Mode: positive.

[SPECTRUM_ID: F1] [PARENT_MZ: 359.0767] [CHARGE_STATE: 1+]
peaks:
'302.0424': 100 <C15H10O7+•>
'359.0766': 57 <C18H15O8+ (precursor)>
'104.9829': 42 <C2HO5+>
'273.0397': 35 <C14H9O6+>
'219.0802': 12 <C16H11O+>
'116.0531': 12
'202.0534': 8
'147.0299': 8 <C5H7O5+>
'341.0664': 7 <C18H13O7+>
'73.0110': 7
'301.0345': 6 <C15H9O7+>
'116.0708': 5
'298.0473': 3
'138.9707': 3
'179.0483': 3
'162.0218': 3
'76.0218': 3
'112.0396': 3
'181.0173': 3
'58.0656': 3
'153.0187': 2
'137.0235': 2
'99.0262': 2
-> C18H15O8+; most likely C18H14O8 as [M+H]+. No structure assigned. Likely class: Flavonoids. This scan alone may not settle the call. (p = 0.86). Retention 400 s.

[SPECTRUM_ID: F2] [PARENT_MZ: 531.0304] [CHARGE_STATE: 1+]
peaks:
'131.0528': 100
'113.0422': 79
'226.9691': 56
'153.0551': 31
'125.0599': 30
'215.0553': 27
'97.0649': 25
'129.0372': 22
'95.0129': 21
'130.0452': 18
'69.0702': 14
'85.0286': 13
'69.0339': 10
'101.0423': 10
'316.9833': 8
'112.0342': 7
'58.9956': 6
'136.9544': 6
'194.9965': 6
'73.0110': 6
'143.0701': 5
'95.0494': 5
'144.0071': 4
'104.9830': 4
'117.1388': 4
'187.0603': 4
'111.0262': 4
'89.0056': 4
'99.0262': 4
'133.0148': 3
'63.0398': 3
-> By mass alone: 153.0551 C8H9O3+, 125.0599 C7H9O2+, 97.0649 C6H9O+, 95.0129 C5H3O2+, 85.0286 C4H5O2+, 69.0702 C5H9+, 69.0339 C4H5O+. Retention 401 s.

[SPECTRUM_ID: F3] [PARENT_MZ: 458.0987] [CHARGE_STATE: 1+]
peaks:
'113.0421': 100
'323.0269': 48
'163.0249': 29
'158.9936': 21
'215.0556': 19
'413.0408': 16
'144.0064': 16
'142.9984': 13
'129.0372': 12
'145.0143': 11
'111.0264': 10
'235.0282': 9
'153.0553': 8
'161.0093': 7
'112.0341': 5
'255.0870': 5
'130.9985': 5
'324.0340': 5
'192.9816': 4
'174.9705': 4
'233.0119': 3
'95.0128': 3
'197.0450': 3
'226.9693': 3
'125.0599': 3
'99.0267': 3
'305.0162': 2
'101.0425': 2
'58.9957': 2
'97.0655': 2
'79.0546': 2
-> Neutral losses: C2H7N to 413.0408. By mass alone: 153.0553 C8H9O3+, 142.9984 C5H3O5+. Retention 401 s.

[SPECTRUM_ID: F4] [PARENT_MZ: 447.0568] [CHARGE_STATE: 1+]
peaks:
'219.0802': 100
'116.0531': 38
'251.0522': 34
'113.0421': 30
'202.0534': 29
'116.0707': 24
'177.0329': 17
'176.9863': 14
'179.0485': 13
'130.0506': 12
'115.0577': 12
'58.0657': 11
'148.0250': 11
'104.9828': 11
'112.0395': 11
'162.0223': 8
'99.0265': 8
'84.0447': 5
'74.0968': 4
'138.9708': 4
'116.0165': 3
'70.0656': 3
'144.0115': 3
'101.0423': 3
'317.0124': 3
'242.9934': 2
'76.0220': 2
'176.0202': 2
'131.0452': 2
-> By mass alone: 130.0506 C5H8NO3+, 116.0707 C5H10NO2+, 112.0395 C5H6NO2+, 58.0657 C3H8N+. Retention 402 s.

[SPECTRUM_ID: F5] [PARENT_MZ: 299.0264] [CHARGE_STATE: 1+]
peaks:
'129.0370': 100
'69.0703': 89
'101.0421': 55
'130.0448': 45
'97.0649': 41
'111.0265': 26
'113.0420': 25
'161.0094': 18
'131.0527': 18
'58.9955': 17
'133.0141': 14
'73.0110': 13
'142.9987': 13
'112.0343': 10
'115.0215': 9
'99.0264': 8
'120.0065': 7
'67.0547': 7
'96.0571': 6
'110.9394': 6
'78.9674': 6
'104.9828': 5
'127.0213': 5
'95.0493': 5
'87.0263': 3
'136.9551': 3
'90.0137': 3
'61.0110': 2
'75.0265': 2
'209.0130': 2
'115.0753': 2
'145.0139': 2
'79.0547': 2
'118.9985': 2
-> By mass alone: 97.0649 C6H9O+, 69.0703 C5H9+, 67.0547 C5H7+. Retention 402 s.

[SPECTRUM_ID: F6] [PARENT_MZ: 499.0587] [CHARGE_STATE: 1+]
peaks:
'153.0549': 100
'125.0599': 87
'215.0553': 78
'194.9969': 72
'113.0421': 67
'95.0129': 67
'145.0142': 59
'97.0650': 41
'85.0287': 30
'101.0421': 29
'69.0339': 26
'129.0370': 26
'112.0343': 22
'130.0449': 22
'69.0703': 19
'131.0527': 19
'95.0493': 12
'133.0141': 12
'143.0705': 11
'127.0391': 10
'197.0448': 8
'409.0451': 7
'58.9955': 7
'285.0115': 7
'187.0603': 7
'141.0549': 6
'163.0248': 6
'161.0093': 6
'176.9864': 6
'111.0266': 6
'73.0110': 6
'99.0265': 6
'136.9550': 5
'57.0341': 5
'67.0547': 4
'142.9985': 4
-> By mass alone: 153.0549 C8H9O3+, 143.0705 C7H11O3+, 141.0549 C7H9O3+, 127.0391 C6H7O3+, 125.0599 C7H9O2+, 97.0650 C6H9O+, 95.0493 C6H7O+, 95.0129 C5H3O2+, 85.0287 C4H5O2+, 69.0703 C5H9+, 69.0339 C4H5O+. Retention 402 s.

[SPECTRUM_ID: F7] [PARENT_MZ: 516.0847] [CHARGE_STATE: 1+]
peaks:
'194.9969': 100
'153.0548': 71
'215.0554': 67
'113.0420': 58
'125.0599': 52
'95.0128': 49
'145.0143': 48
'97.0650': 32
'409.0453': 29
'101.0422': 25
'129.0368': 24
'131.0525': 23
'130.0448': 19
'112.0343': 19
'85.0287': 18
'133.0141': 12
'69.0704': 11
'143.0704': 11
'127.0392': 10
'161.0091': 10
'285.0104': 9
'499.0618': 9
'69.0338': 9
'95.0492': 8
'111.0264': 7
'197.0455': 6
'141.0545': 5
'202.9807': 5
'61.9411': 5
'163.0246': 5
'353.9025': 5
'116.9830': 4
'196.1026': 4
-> Ranked ion formulas (unconfirmed): C17H26NO13S2+ (100% of fragment height). If C17H26NO13S2+: fragments: 409.0453 C14H17O12S+, 194.9969 C5H7O6S+, 153.0548 C8H9O3+, 143.0704 C7H11O3+, 141.0545 C7H9O3+, 131.0525 C6H11OS+, 129.0368 C6H9OS+, 127.0392 C6H7O3+, 125.0599 C7H9O2+, 113.0420 C6H9S+, 111.0264 C6H7S+, 101.0422 C5H9S+, 97.0650 C6H9O+, 95.0492 C6H7O+, 95.0128 C5H3O2+, 85.0287 C4H5O2+, 69.0704 C5H9+, 69.0338 C4H5O+. Retention 402 s.

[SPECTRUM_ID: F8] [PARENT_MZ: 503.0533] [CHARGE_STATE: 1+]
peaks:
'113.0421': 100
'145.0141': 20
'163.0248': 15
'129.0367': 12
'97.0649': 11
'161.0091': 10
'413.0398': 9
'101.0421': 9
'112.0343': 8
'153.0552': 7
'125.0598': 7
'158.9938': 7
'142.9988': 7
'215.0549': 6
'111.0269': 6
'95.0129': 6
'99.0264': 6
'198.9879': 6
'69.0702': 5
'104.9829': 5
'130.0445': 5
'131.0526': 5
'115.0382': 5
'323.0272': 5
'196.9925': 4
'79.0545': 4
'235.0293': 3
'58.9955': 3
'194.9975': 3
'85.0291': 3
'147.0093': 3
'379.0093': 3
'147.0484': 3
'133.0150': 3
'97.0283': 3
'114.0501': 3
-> By mass alone: 153.0552 C8H9O3+, 145.0141 C5H5O5+, 125.0598 C7H9O2+, 97.0649 C6H9O+, 95.0129 C5H3O2+, 69.0702 C5H9+. Retention 403 s.

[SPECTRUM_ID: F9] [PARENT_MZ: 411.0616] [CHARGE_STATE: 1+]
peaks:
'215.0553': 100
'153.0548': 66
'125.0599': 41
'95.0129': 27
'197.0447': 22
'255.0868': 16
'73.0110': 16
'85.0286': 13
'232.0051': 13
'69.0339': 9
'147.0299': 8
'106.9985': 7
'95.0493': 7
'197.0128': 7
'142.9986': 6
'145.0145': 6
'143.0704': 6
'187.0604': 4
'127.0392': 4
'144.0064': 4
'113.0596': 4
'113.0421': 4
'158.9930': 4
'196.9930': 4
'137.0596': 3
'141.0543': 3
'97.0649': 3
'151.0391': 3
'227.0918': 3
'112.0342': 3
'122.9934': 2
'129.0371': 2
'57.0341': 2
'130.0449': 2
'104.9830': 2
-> By mass alone: 153.0548 C8H9O3+, 143.0704 C7H11O3+, 125.0599 C7H9O2+, 95.0493 C6H7O+, 95.0129 C5H3O2+, 85.0286 C4H5O2+, 69.0339 C4H5O+. Ranked ion formulas (unconfirmed): C18H16N2NaO6S+ (97% of fragment height). Retention 403 s.

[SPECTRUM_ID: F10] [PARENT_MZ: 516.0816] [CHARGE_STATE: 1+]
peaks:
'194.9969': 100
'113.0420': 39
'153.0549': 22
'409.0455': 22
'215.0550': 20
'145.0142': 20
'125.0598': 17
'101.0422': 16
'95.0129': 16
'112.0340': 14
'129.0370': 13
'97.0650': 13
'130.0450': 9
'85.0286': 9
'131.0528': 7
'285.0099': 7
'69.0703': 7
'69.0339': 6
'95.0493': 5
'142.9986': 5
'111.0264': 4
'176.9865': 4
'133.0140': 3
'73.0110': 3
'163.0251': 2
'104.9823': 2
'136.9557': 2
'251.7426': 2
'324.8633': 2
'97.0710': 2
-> By mass alone: 153.0549 C8H9O3+, 125.0598 C7H9O2+, 97.0650 C6H9O+, 95.0129 C5H3O2+, 85.0286 C4H5O2+, 69.0703 C5H9+, 69.0339 C4H5O+. Ranked ion formulas (unconfirmed): C17H26NO13S2+ (100% of fragment height); C20H22NO13S+ (92% of fragment height). Retention 404 s.

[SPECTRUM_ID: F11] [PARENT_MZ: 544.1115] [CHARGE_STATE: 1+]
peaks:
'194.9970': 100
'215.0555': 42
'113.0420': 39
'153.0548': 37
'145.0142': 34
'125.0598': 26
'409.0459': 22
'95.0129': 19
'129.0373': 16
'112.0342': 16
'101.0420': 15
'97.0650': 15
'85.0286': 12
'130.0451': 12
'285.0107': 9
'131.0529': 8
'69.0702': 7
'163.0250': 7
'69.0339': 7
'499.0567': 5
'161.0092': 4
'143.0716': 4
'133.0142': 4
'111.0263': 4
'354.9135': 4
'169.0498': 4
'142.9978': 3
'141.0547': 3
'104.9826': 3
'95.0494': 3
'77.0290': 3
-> Ranked ion formulas (unconfirmed): C22H26NO13S+ (90% of fragment height). If C22H26NO13S+: peaks explained: 499.0567 C20H19O13S+, 409.0459 C14H17O12S+, 215.0555 C9H11O6+, 194.9970 C5H7O6S+, 161.0092 C5H5O6+, 153.0548 C8H9O3+, 145.0142 C5H5O5+, 133.0142 C4H5O5+, 131.0529 C6H11OS+, 129.0373 C6H9OS+, 125.0598 C7H9O2+, 113.0420 C6H9S+, 101.0420 C5H9S+, 97.0650 C6H9O+, 95.0129 C5H3O2+, 85.0286 C4H5O2+, 69.0702 C5H9+, 69.0339 C4H5O+. Retention 405 s.

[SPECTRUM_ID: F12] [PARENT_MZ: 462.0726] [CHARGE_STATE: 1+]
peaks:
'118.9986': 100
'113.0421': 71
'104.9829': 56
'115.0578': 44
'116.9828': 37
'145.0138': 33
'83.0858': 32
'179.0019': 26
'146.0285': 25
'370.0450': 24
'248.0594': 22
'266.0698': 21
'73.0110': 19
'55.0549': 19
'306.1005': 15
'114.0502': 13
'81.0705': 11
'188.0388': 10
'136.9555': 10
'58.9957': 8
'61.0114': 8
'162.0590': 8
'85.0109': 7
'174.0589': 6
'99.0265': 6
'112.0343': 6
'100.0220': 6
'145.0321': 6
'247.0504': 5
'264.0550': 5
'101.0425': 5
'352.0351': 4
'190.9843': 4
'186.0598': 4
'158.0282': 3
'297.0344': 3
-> By mass alone: 145.0138 C5H5O5+, 83.0858 C6H11+, 81.0705 C6H9+, 55.0549 C4H7+. Ranked ion formulas (unconfirmed): C14H24NO12S2+ (89% of fragment height). Retention 405 s.

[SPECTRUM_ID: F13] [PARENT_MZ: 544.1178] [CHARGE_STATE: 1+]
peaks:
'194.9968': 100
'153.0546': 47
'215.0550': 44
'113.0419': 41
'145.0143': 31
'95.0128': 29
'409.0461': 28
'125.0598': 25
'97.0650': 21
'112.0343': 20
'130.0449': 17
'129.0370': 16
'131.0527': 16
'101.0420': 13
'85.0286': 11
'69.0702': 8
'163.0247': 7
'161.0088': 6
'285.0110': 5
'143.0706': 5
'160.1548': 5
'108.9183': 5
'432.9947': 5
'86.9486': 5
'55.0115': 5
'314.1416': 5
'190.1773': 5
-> By mass alone: 153.0546 C8H9O3+, 143.0706 C7H11O3+, 125.0598 C7H9O2+, 97.0650 C6H9O+, 95.0128 C5H3O2+, 85.0286 C4H5O2+, 69.0702 C5H9+. Ranked ion formulas (unconfirmed): C19H30NO13S2+ (100% of fragment height). Retention 405 s.

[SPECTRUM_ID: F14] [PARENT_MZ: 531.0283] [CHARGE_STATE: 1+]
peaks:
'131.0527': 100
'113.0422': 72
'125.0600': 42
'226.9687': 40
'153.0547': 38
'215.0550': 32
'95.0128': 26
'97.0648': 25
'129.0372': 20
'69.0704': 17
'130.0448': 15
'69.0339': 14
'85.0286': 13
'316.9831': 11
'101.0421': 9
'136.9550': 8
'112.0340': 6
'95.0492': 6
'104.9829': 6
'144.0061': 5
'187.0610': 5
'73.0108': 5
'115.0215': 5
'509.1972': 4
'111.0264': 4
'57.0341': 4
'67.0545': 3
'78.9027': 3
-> By mass alone: 153.0547 C8H9O3+, 125.0600 C7H9O2+, 97.0648 C6H9O+, 95.0492 C6H7O+, 95.0128 C5H3O2+, 85.0286 C4H5O2+, 69.0704 C5H9+, 69.0339 C4H5O+. Retention 406 s.

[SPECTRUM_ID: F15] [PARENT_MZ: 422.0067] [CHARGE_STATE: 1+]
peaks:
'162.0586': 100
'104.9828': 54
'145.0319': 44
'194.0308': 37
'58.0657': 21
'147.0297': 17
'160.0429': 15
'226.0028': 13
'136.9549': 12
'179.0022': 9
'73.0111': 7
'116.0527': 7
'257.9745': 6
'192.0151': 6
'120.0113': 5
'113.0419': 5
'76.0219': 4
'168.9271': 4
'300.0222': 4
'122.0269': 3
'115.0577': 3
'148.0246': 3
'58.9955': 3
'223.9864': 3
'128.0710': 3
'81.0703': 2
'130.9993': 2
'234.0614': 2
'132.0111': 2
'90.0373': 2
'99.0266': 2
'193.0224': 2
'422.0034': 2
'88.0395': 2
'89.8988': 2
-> By mass alone: 58.0657 C3H8N+. Retention 406 s.

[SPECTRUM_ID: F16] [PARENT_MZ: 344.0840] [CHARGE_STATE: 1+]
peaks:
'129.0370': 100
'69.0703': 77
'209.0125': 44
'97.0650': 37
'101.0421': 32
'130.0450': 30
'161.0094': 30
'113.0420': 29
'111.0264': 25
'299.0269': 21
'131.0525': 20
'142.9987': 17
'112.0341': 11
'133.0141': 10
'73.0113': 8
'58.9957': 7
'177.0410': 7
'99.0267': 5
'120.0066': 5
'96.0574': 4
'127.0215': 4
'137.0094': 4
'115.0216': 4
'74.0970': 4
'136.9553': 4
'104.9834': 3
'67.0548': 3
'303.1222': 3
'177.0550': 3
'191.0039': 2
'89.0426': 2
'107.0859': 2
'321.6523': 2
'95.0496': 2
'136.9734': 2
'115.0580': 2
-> Neutral losses: C2H7N to 299.0269. By mass alone: 97.0650 C6H9O+, 69.0703 C5H9+. Ranked ion formulas (unconfirmed): C11H22NO7S2+ (100% of fragment height). Retention 407 s.

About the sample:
Mass spectrometer: Q Exactive
Study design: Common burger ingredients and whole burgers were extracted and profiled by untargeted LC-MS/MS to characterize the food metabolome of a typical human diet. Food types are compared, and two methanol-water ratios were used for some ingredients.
Material: Onions
Extract: methanol-water 1:1
Method: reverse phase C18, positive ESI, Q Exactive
Project: Burger ingredients common human diet
